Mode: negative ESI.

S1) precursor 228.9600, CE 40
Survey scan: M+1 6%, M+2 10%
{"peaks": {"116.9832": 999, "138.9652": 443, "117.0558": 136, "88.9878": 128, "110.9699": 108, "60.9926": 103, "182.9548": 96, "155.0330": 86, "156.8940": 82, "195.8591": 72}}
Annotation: Likely inorganic or metal-containing ion. Estimated probability 0.80. tR 5.9 min.

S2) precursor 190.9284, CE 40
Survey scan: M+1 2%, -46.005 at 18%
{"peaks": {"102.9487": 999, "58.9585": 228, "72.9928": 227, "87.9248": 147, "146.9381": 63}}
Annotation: Likely inorganic or metal-containing ion. Estimated probability 0.80. tR 5.9 min.

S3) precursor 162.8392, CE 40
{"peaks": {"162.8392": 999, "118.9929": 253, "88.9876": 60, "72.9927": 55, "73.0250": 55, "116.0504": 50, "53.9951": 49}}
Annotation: No formula scored well. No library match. tR 5.9 min.

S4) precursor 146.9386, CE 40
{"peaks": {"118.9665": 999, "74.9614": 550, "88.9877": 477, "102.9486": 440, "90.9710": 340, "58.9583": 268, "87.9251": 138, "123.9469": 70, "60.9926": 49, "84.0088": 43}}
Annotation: Likely inorganic or metal-containing ion. Estimated probability 0.80. The spectrum may be mixed. tR 5.9 min.

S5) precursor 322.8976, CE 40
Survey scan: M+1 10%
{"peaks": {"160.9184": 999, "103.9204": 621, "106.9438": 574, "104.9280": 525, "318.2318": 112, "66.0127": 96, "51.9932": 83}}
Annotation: Likely inorganic or metal-containing ion. Estimated probability 0.80. tR 6.0 min.

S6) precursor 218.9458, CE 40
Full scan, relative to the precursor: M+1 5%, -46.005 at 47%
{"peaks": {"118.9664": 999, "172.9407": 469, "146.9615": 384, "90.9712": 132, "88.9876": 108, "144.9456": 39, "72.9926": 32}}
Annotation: Likely inorganic or metal-containing ion. Estimated probability 0.80. tR 6.0 min.

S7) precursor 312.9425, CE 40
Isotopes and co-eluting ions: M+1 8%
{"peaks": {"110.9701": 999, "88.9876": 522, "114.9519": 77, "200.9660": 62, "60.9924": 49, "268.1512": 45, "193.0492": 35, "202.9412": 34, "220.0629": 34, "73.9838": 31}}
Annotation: Likely inorganic or metal-containing ion. Estimated probability 0.80. tR 6.0 min.

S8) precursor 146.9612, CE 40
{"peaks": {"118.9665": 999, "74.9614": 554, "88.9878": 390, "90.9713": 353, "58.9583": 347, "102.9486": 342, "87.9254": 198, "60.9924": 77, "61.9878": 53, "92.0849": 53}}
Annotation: Likely inorganic or metal-containing ion. Estimated probability 0.80. The spectrum may be mixed. tR 6.0 min.

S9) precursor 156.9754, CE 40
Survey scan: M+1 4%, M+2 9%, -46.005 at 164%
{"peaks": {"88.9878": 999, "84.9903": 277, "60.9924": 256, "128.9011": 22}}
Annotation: Reads as magnesium adduct ion (MgC5H2O3Na-). Estimated probability 0.51. tR 6.0 min.

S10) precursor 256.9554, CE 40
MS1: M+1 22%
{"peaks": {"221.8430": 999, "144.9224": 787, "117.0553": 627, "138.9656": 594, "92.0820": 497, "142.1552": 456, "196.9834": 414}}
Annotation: Likely inorganic or metal-containing ion. Estimated probability 0.80. tR 6.0 min.

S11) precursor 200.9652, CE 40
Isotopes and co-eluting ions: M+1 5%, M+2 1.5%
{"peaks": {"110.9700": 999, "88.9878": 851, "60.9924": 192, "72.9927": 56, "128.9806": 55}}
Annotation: Likely inorganic or metal-containing ion. Estimated probability 0.80. tR 6.0 min.

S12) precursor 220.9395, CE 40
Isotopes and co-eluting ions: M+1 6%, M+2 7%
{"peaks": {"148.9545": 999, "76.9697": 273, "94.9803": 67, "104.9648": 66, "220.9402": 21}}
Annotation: Likely inorganic or metal-containing ion. Estimated probability 0.80. tR 6.0 min.

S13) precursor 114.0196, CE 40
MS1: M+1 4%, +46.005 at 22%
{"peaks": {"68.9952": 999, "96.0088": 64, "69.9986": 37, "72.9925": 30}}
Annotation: Likely formula C4H5NO3 ([M-H]-, ion C4H4NO3-). Much of the strong signal is not assigned to this ion. tR 6.0 min.

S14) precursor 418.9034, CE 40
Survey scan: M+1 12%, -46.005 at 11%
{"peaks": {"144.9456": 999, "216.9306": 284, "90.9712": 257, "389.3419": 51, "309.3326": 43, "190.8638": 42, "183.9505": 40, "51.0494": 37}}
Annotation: Likely inorganic or metal-containing ion. Estimated probability 0.80. tR 6.0 min.

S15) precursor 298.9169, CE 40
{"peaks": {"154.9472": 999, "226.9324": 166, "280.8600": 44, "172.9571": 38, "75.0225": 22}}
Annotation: Likely inorganic or metal-containing ion. Estimated probability 0.80. tR 6.0 min.

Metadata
Organism: Canis lupus familiaris
Mass spectrometer: Thermo Q Exactive Orbitrap
Preparation in this study: Serum (100 µL) precipitated with 8:1:1 acetonitrile:methanol:acetone, dried, reconstituted in 0.1% formic acid; reversed-phase C18-PFP UHPLC, Q Exactive Orbitrap, positive and negative ESI separate injections.
Material: serum
Sample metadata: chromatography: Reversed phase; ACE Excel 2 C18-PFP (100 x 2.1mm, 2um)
Dataset: Canine Diabetes - Preliminary Evaluation of Testing Methods
Repository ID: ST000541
